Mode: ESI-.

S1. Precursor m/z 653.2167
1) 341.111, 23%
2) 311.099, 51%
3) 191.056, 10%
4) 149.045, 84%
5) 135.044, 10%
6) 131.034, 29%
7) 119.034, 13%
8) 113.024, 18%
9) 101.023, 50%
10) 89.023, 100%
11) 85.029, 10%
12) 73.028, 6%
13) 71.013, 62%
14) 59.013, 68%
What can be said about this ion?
Candidate ion formulas, none certain: C24H37N4O17-, score 0.10. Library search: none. CE 27.5.

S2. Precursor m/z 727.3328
1) 727.332, 100% [precursor]
2) 415.146, 28% [C15H27O13-]
3) 398.139, 14%
4) 397.137, 98%
5) 359.188, 16% [C21H27O5-]
6) 293.213, 67% [C18H29O3-]
7) 275.201, 11% [C18H27O2-]
8) 119.035, 9% [C4H7O4-]
9) 101.024, 18% [C4H5O3-]
10) 96.959, 21%
11) 89.024, 23% [C3H5O3-]
12) 71.013, 24%
13) 61.987, 19%
14) 59.013, 49%
What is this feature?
Tentative composition C33H56ClO15-. CE 27.5.

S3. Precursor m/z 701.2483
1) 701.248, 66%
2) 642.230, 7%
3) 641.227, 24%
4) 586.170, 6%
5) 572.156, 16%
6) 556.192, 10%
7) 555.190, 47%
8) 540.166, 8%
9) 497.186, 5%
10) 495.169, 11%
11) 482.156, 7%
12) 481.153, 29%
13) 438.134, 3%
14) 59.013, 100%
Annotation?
Neutral losses: C2H4O2 to 641.227, C6H10O4 to 555.190. No formula scored well. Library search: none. CE 27.5.

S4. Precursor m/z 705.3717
1) 705.373, 8% [precursor]
2) 674.349, 18%
3) 673.345, 100% [C33H53O14- (loss of CH4O)]
4) 253.093, 7% [C9H17O8-]
5) 227.129, 12% [C12H19O4-]
6) 210.122, 7%
7) 209.118, 98% [C12H17O3-]
8) 183.139, 84% [C11H19O2-]
9) 165.128, 13% [C11H17O-]
10) 101.023, 7%
11) 83.049, 8%
12) 71.013, 7%
13) 61.987, 8%
14) 59.013, 10%
Identity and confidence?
C34H57O15-; most likely C34H58O15 as [M-H]-. No structure assigned. CE 27.5.

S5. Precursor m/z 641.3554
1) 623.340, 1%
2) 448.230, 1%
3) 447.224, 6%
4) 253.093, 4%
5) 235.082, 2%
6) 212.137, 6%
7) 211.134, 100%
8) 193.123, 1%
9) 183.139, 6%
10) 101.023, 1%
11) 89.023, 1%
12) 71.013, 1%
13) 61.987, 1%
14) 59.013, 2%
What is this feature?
Candidate ion formulas, none certain: C34H49N4O8-, score 0.08. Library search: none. CE 27.5.

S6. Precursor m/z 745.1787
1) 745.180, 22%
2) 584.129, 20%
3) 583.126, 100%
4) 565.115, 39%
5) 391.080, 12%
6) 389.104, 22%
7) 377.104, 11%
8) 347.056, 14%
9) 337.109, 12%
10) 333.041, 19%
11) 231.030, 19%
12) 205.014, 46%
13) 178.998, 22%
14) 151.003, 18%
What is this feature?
Neutral losses: C6H10O5 to 583.126, C6H12O6 to 565.115. No formula scored well. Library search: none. CE 27.5.

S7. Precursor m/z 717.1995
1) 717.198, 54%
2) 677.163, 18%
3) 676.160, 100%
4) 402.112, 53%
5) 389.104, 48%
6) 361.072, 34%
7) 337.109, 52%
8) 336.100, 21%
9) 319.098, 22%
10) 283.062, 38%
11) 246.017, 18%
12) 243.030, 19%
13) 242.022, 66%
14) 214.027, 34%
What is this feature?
Candidate ion formulas, none certain: C41H33O12-, score 0.15. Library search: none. CE 27.5.

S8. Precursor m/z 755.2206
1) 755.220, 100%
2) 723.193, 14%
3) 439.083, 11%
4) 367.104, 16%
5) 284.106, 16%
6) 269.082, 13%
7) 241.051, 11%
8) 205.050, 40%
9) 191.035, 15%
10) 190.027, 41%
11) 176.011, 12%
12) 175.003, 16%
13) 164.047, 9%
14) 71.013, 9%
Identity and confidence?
Candidate ion formulas, none certain: C38H35N4O13-, score 0.11. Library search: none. CE 27.5.

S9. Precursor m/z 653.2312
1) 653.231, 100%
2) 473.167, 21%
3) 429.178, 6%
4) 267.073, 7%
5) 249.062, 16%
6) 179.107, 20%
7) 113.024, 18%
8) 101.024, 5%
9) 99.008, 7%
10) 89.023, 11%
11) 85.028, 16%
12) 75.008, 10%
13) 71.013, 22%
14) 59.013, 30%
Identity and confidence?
Neutral losses: C6H12O6 to 473.167. Candidate ion formulas, none certain: C28H37N4O14-, score 0.14. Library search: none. CE 27.5.

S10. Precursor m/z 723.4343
1) 723.434, 34% [precursor]
2) 403.198, 9% [C19H31O9-]
3) 385.188, 11% [C19H29O8-]
4) 278.221, 10%
5) 277.218, 100% [C18H29O2-]
6) 253.093, 9% [C9H17O8-]
7) 227.129, 17% [C12H19O4-]
8) 209.118, 46% [C12H17O3-]
9) 183.139, 62% [C11H19O2-]
10) 165.128, 6% [C11H17O-]
11) 113.024, 5%
12) 101.023, 7%
13) 71.013, 10%
14) 59.013, 9%
Identity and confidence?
Tentative composition C39H63O12-. CE 27.5.

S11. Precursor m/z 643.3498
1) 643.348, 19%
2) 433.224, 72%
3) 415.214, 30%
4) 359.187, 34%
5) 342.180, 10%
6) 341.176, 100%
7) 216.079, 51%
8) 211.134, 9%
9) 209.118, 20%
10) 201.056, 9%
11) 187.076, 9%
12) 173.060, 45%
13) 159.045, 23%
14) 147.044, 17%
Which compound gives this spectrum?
Candidate ion formulas, none certain: C37H47N4O6-, score 0.15. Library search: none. CE 27.5.

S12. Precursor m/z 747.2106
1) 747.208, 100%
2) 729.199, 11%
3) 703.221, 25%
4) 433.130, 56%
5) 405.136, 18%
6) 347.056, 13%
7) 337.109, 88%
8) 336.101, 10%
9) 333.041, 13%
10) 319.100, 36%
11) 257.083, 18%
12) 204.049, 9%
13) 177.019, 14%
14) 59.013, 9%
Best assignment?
Neutral losses: CO2 to 703.221. No formula scored well. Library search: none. CE 27.5.

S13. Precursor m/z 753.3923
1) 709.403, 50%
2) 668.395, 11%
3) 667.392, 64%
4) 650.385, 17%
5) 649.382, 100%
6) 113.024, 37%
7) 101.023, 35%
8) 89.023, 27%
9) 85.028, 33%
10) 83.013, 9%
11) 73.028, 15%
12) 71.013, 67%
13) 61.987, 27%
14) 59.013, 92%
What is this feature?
Neutral losses: CO2 to 709.403, C3H2O3 to 667.392. No formula scored well. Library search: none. CE 27.5.

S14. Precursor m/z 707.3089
1) 707.309, 88% [precursor]
2) 327.052, 1%
3) 285.040, 17% [C15H9O6-]
4) 284.033, 57% [C15H8O6-•]
5) 277.219, 1%
6) 257.044, 1%
7) 256.036, 12%
8) 255.030, 100%
9) 228.038, 6%
10) 227.035, 78% [C13H7O4-]
11) 211.041, 2%
12) 183.045, 2%
13) 151.003, 2%
14) 59.013, 2%
Best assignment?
Tentative composition C39H47O12-. CE 27.5.
Candidates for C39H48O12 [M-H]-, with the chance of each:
- CCC=CCC=CCC=CCCCCCCCC(=O)OCC1OC(Oc2c(-c3ccc(O)cc3)oc3cc(O)cc(O)c3c2=O)C(O)C(O)C1O (in silico): 15%
- something else: 85%

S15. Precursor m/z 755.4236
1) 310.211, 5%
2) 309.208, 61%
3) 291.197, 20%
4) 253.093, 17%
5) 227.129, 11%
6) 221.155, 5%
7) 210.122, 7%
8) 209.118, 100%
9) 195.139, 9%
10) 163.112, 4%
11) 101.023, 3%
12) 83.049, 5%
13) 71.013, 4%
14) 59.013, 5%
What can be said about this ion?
Candidate ion formulas, none certain: C40H59N4O10-, score 0.09. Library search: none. CE 27.5.

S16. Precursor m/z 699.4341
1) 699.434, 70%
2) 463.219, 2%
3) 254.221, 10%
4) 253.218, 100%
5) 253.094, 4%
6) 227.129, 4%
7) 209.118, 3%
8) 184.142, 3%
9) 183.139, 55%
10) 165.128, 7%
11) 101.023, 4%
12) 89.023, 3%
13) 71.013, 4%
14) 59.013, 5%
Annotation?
Candidate ion formulas, none certain: C38H59N4O8-, score 0.14. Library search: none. CE 27.5.

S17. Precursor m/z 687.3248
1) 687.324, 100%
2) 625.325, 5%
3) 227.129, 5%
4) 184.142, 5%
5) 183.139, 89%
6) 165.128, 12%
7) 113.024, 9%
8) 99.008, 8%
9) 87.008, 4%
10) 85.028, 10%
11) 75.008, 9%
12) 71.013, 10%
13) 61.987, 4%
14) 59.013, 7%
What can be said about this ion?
Candidate ion formulas, none certain: C34H47N4O11-, score 0.20. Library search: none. CE 27.5.

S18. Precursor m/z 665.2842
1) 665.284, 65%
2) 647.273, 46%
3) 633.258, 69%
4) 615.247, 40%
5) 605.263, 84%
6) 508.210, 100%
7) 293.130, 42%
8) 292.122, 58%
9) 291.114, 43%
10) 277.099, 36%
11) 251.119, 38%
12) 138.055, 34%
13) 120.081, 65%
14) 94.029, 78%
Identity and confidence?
Neutral losses: CH4O to 633.258, C2H4O2 to 605.263. No formula scored well. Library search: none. CE 27.5.

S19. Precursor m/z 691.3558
1) 415.147, 26% [C15H27O13-]
2) 397.136, 23% [C15H25O12-]
3) 294.216, 9%
4) 293.213, 100% [C18H29O3-]
5) 275.202, 5% [C18H27O2-]
6) 235.083, 3%
7) 223.134, 6% [C13H19O3-]
8) 195.139, 8% [C12H19O2-]
9) 125.024, 3%
10) 113.024, 5%
11) 101.023, 10%
12) 89.023, 11%
13) 71.013, 14%
14) 59.013, 16%
Annotation?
Tentative composition C33H55O15-. CE 27.5.

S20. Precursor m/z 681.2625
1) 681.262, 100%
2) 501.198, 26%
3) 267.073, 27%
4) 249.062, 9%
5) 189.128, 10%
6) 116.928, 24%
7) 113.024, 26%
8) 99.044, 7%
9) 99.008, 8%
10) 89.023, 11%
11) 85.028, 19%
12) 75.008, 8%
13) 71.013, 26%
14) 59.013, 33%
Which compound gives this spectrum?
Neutral losses: C6H12O6 to 501.198. Candidate ion formulas, none certain: C30H41N4O14-, score 0.11. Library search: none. CE 27.5.

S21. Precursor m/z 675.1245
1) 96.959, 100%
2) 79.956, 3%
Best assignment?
Reads as inorganic or metal-containing ion. CE 27.5.

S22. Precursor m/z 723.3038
1) 723.304, 56% [precursor]
2) 301.035, 22% [C15H9O7-]
3) 300.028, 58% [C15H8O7-•]
4) 277.218, 50% [C18H29O2-]
5) 272.030, 6%
6) 271.025, 66%
7) 255.030, 17%
8) 254.023, 4%
9) 253.093, 7% [C9H17O8-]
10) 243.030, 15% [C13H7O5-]
11) 227.129, 10% [C12H19O4-]
12) 209.118, 100% [C12H17O3-]
13) 151.003, 7%
14) 59.013, 6%
Annotation?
Likely CCC=CCC=CCC=CCCCCCCCC(=O)OCC1OC(Oc2c(-c3ccc(O)c(O)c3)oc3cc(O)cc(O)c3c2=O)C(O)C(O)C1O or a close isomer (C39H48O13, [M-H]-). CE 27.5.
Candidates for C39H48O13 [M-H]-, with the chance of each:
- CCC=CCC=CCC=CCCCCCCCC(=O)OCC1OC(Oc2c(-c3ccc(O)c(O)c3)oc3cc(O)cc(O)c3c2=O)C(O)C(O)C1O: 72%
- something else: 28%

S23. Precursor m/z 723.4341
1) 723.434, 86% [precursor]
2) 278.221, 10%
3) 277.218, 100% [C18H29O2-]
4) 253.093, 6% [C9H17O8-]
5) 227.129, 5% [C12H19O4-]
6) 209.118, 4% [C12H17O3-]
7) 184.142, 4%
8) 183.139, 75% [C11H19O2-]
9) 165.128, 11% [C11H17O-]
10) 113.024, 2%
11) 101.023, 5%
12) 89.023, 4%
13) 71.013, 5%
14) 59.013, 7%
What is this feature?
Tentative composition C39H63O12-. CE 27.5.

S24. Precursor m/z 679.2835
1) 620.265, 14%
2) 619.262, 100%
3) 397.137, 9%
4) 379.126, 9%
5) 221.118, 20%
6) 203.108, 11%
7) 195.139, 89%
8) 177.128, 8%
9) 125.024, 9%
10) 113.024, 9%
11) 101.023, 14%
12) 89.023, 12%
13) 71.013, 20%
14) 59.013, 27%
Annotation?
Neutral losses: C2H4O2 to 619.262. Candidate ion formulas, none certain: C31H43N4O13-, score 0.10. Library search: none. CE 27.5.

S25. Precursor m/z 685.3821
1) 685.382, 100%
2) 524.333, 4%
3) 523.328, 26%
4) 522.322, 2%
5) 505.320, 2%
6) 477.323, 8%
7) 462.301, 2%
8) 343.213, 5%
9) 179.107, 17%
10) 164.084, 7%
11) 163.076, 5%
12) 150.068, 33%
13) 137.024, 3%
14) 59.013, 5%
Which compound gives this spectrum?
Neutral losses: C6H10O5 to 523.328. Candidate ion formulas, none certain: C36H53N4O9-, score 0.10. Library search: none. CE 27.5.

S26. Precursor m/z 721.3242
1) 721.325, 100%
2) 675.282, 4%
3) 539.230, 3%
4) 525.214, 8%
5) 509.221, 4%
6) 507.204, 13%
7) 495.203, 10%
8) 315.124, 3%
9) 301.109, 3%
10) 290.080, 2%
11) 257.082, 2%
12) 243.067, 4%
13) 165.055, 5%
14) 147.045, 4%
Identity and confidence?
Neutral losses: C2H6O to 675.282. Candidate ion formulas, none certain: C41H45N4O8-, score 0.13. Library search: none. CE 27.5.

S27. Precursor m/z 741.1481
1) 741.147, 6% [precursor]
2) 357.062, 9% [C18H13O8-]
3) 294.216, 2%
4) 293.213, 4%
5) 210.122, 5%
6) 209.118, 10%
7) 181.066, 3%
8) 166.022, 3%
9) 165.019, 71% [C8H5O4-]
10) 122.032, 3%
11) 121.029, 100% [C7H5O2-]
12) 77.039, 3%
13) 61.987, 6%
14) 59.013, 2%
What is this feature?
Tentatively O=C(O)c1ccc(C(=O)OCCOC(=O)c2ccc(C(=O)OCCOC(=O)c3ccc(C(=O)OCCOC(=O)c4ccc(C(=O)O)cc4)cc3)cc2)cc1 (C38H30O16, [M-H]-). CE 27.5.
Candidates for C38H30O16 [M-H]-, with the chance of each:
- O=C(O)c1ccc(C(=O)OCCOC(=O)c2ccc(C(=O)OCCOC(=O)c3ccc(C(=O)OCCOC(=O)c4ccc(C(=O)O)cc4)cc3)cc2)cc1: 55%
- O=C(O)c1cccc(C(=O)OCCOC(=O)c2cccc(C(=O)OCCOC(=O)c3cccc(C(=O)OCCOC(=O)c4cccc(C(=O)O)c4)c3)c2)c1 (in silico): 3%
- something else: 42%

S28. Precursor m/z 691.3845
1) 691.385, 77% [precursor]
2) 455.170, 53% [C18H32O11P-]
3) 437.159, 20% [C18H30O10P-]
4) 363.123, 5% [C15H24O8P-]
5) 227.129, 28% [C12H19O4-]
6) 227.033, 5% [C6H12O7P-]
7) 209.118, 6% [C12H17O3-]
8) 184.142, 5%
9) 183.139, 96% [C11H19O2-]
10) 171.006, 9% [C3H8O6P-]
11) 165.128, 37% [C11H17O-]
12) 152.995, 100% [C3H6O5P-]
13) 96.969, 6%
14) 78.958, 54%
Which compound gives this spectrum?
Tentative composition C34H60O12P-. CE 27.5.

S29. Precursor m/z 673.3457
1) 673.345, 78% [precursor]
2) 253.093, 7% [C9H17O8-]
3) 227.129, 16% [C12H19O4-]
4) 210.122, 6%
5) 209.118, 100% [C12H17O3-]
6) 184.142, 4%
7) 183.139, 64% [C11H19O2-]
8) 165.128, 11% [C11H17O-]
9) 163.112, 4% [C11H15O-]
10) 101.023, 6%
11) 89.023, 4%
12) 83.049, 6%
13) 71.013, 7%
14) 59.013, 12%
What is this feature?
A weak lead: MGDG 24:4;O4, C33H54O14, [M-H]-. CE 27.5.

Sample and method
Study organism: Lespedeza thunbergii subsp. Formosa
MS platform: Q Exactive
Study: Reference metabolome of Lespedeza thunbergii subsp. Formosa, several tissues, redundant spectra removed
